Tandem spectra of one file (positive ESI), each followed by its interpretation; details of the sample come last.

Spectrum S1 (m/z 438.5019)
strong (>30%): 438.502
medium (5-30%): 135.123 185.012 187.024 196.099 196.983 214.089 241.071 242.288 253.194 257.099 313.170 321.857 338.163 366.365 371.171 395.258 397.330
Tentative composition C30H64N+. A better scan would help confirm this. tR 13.4 min.

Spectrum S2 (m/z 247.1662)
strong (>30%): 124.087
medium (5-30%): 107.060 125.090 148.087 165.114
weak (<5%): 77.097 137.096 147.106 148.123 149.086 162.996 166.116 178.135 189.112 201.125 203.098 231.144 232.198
Tentative composition C12H19N6+. Confidence 0.74. tR 16.2 min.
Annotated peaks: 165.114: C8H13N4+; 148.087: C8H10N3+; 124.087: C6H10N3+; 107.060: C6H7N2+

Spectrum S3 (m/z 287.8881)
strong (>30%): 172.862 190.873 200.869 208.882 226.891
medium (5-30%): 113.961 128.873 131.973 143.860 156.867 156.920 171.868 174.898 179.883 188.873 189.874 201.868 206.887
Tentative composition C4H5Cl2KNO5S+. A better scan would help confirm this. tR 16.7 min.

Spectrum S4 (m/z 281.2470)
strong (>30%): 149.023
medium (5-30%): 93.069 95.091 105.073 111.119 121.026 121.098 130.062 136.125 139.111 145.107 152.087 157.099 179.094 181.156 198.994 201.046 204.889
Tentative composition C18H33O2+. Much of the strong signal is not assigned to this ion. tR 10.8 min.

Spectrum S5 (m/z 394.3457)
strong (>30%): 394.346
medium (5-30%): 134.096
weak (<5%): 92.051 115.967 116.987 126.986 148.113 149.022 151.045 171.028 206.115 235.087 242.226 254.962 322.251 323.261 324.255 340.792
[M+H]+ of C28H43N; best candidate, uncertain: DODPA, CC(C)(C)CC(C)(C)c1ccc(Nc2ccc(C(C)(C)CC(C)(C)C)cc2)cc1. Confidence 0.52. tR 13.6 min.
Chance of each structure for C28H43N [M+H]+: 0.52 DODPA, CC(C)(C)CC(C)(C)c1ccc(Nc2ccc(C(C)(C)CC(C)(C)C)cc2)cc1; 0.05 CCC(C)CC(C)(C)c1ccc(Nc2ccc(C(C)(C)CC(C)(C)C)cc2)cc1; 0.43 something else
Annotated peaks: 394.346: C28H44N+ precursor; 322.251: C23H32N+; 148.113: C10H14N+; 134.096: C9H12N+

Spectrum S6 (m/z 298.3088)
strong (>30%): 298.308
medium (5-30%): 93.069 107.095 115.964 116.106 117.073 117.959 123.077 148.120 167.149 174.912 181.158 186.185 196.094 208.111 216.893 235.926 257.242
Tentative composition C19H40NO+. A better scan would help confirm this. Much of the strong signal is not assigned to this ion. tR 12.9 min.

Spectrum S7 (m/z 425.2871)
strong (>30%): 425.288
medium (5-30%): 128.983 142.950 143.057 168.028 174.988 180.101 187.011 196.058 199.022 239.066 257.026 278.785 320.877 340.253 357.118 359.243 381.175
Tentative composition C22H42NaO6+. This ion alone may not settle the call. Much of the strong signal is not assigned to this ion. tR 11.9 min.

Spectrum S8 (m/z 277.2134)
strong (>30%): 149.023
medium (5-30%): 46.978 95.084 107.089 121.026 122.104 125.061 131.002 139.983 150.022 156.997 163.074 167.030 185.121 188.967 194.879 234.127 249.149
Tentative composition C18H29O2+. A better scan would help confirm this. Much of the strong signal is not assigned to this ion. tR 11.1 min.

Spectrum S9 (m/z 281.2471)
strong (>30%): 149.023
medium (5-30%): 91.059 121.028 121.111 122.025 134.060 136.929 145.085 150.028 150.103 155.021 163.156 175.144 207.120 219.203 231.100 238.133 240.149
Tentative composition C18H33O2+. A better scan would help confirm this. Much of the strong signal is not assigned to this ion. tR 11.1 min.

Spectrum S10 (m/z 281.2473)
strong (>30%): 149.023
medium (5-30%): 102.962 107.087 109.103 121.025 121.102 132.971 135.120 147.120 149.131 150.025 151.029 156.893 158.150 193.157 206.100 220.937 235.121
Tentative composition C18H33O2+. Much of the strong signal is not assigned to this ion. tR 11.0 min.

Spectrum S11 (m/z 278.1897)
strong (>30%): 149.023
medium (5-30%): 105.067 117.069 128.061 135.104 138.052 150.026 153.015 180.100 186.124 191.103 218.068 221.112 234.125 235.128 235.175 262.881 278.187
Tentative composition C20H24N+. A better scan would help confirm this. Much of the strong signal is not assigned to this ion. tR 13.7 min.

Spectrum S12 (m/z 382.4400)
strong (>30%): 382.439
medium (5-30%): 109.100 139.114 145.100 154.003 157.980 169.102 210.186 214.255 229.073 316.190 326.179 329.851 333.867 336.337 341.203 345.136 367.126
Tentative composition C26H56N+. tR 12.1 min.

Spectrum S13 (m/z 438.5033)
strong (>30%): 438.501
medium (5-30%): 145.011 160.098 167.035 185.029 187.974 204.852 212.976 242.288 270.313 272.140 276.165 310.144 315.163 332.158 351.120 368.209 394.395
Tentative composition C30H64N+. A better scan would help confirm this. tR 13.3 min.

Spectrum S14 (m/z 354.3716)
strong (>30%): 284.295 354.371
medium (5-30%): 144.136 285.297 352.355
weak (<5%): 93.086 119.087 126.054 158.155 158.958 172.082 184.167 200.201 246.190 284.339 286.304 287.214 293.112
C23H48NO+; most likely C23H47NO as [M+H]+. No structure assigned. Confidence 0.84. tR 13.8 min.
Chance of each structure for C23H47NO [M+H]+: 0.08 amylamine-C18:0, CCCCCCCCCCCCCCCCCC(=O)NCCCCC; 0.05 N-(3-methylbutyl)octadecanamide, CCCCCCCCCCCCCCCCCC(=O)NCCC(C)C; 0.04 N-undecyldodecanamide, CCCCCCCCCCCNC(=O)CCCCCCCCCCC; 0.83 something else
Annotated peaks: 354.371: C23H48NO+ precursor; 284.295: C18H38NO+; 200.201: C12H26NO+

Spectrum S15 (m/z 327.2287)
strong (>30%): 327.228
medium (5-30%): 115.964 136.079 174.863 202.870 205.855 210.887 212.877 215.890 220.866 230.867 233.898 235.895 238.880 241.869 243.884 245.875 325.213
Tentative composition C22H31O2+. A better scan would help confirm this. tR 14.2 min.

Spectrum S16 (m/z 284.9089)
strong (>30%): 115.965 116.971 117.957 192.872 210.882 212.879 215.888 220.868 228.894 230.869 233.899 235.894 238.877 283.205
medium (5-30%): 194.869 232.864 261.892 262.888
Likely inorganic or metal-containing ion. Confidence 0.80. tR 15.4 min.

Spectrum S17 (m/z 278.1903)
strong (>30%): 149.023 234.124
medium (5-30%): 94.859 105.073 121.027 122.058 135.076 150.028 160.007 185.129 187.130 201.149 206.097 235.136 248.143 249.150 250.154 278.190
Tentative composition C20H24N+. Much of the strong signal is not assigned to this ion. tR 13.4 min.

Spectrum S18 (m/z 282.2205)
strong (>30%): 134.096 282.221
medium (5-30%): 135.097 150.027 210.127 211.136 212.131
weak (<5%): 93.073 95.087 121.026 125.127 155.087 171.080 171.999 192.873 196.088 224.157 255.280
Tentatively DBDPA, CC(C)(C)c1ccc(Nc2ccc(C(C)(C)C)cc2)cc1 or a related isomer (C20H27N, [M+H]+). Confidence 0.58. tR 12.2 min.
Chance of each structure for C20H27N [M+H]+: 0.43 DBDPA, CC(C)(C)c1ccc(Nc2ccc(C(C)(C)C)cc2)cc1; 0.31 N-phenyl-4-(2,4,4-trimethylpentan-2-yl)aniline, CC(C)(C)CC(C)(C)c1ccc(Nc2ccccc2)cc1; 0.26 something else
Annotated peaks: 282.221: C20H28N+ precursor; 210.127: C15H16N+; 134.096: C9H12N+

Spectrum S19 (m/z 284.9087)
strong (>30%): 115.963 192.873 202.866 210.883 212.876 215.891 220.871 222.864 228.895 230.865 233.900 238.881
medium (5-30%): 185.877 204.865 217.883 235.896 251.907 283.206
Likely inorganic or metal-containing ion. Confidence 0.80. tR 15.2 min.

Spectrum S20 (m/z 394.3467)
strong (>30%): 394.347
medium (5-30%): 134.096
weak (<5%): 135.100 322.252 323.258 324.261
Likely DODPA, CC(C)(C)CC(C)(C)c1ccc(Nc2ccc(C(C)(C)CC(C)(C)C)cc2)cc1 (C28H43N, [M+H]+). Class: Benzene and substituted derivatives. Confidence 0.71. tR 14.1 min.
Chance of each structure for C28H43N [M+H]+: 0.71 DODPA, CC(C)(C)CC(C)(C)c1ccc(Nc2ccc(C(C)(C)CC(C)(C)C)cc2)cc1; 0.12 CCCCCC(C)(C)c1ccc(Nc2ccc(C(C)(C)CCCCC)cc2)cc1; 0.04 CCC(C)(C)C(C)(C)c1ccc(Nc2ccc(C(C)(C)C(C)(C)CC)cc2)cc1; 0.13 something else
Annotated peaks: 394.347: C28H44N+ precursor; 322.252: C23H32N+ from *C(C)(C)c1ccc(Nc2ccc(C(C)(C)CC(C)(C)C)cc2)cc1; 134.096: C9H12N+

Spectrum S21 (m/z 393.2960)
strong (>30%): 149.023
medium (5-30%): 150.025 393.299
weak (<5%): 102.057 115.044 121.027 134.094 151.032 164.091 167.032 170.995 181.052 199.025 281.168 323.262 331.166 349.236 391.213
Tentative composition C22H42NaO4+. A better scan would help confirm this. tR 13.4 min.

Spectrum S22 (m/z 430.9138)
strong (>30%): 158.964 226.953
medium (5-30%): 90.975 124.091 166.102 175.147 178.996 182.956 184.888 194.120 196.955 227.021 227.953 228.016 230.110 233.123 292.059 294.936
Likely inorganic or metal-containing ion. A better scan would help confirm this. Confidence 0.78. tR 16.2 min.

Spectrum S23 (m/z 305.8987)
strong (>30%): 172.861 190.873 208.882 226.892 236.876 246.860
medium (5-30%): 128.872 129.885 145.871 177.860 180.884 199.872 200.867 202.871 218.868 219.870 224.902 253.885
Likely inorganic or metal-containing ion. A better scan would help confirm this. Confidence 0.77. tR 16.6 min.

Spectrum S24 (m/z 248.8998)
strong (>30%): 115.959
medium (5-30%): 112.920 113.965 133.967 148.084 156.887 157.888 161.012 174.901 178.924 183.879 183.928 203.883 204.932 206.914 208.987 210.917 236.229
Likely inorganic or metal-containing ion. Confidence 0.80. tR 16.7 min.

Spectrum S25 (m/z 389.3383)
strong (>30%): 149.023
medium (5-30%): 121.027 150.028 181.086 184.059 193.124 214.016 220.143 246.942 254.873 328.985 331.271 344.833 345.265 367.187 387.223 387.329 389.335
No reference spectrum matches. No confident formula. tR 13.6 min.

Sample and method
Instrument: maXis
Sample: blank or medium control
Method: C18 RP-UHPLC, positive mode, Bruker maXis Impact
Material: stool
Data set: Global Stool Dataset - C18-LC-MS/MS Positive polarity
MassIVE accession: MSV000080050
